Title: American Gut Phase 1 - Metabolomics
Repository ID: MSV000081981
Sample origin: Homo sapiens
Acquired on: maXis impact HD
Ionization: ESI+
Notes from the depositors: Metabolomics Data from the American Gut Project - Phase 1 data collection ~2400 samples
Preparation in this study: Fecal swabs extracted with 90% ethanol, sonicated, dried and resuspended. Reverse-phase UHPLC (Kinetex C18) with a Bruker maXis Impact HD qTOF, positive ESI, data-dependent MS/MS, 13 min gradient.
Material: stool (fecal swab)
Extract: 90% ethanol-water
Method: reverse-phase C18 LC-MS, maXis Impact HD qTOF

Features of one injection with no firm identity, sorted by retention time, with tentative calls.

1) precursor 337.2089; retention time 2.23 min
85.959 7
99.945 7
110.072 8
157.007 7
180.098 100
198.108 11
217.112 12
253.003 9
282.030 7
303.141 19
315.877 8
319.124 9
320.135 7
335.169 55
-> Ion formula probably C16H30N2NaO4+. This scan alone may not settle the call. Some main peaks are unassigned, so the spectrum may be mixed.

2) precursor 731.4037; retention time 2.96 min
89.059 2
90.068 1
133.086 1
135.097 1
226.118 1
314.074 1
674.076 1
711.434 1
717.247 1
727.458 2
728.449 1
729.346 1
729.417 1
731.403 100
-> Ion formula probably C31H64NaO17+. This ion alone may not settle the call.

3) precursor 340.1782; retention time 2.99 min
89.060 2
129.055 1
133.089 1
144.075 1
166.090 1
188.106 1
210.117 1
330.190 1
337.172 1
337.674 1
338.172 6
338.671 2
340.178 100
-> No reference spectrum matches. Formula: undetermined. Low-mass fragments fit 144.075 C5H10N3O2+, 89.060 C4H9O2+.

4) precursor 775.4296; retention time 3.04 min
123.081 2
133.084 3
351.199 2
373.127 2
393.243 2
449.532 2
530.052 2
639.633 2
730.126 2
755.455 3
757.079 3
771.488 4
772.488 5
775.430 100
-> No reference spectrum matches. Formula: undetermined. Low-mass fragments fit 123.081 C8H11O+.

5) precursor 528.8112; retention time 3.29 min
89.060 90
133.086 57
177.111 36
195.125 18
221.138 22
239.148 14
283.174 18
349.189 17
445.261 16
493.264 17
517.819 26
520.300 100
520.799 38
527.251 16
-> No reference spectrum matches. Formula: undetermined. Low-mass fragments fit 133.086 C6H13O3+, 89.060 C4H9O2+.

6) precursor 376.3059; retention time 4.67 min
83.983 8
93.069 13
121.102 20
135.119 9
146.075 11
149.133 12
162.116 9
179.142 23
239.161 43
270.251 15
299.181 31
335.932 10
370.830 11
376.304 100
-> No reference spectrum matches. Formula: undetermined. Low-mass fragments fit 149.133 C11H17+, 121.102 C9H13+.

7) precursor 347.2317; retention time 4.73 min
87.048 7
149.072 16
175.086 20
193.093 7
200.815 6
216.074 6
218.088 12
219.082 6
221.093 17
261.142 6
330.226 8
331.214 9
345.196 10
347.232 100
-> Ion formula probably C20H31N2O3+. This scan alone may not settle the call.

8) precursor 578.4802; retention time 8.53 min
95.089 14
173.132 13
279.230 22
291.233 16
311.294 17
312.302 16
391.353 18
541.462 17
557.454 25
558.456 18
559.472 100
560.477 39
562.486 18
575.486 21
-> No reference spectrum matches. Formula: undetermined. Low-mass fragments fit 173.132 C13H17+.

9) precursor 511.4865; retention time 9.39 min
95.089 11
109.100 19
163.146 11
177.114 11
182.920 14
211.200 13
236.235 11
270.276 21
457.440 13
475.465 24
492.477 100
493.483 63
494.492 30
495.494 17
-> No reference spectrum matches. Formula: undetermined. Precursor loses 2 H2O to 475.465.

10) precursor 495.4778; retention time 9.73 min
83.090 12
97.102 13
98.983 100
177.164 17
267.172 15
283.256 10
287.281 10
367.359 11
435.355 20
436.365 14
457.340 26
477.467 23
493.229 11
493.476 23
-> Ion formula probably C32H63O3+. Some main peaks are unassigned, so the spectrum may be mixed.
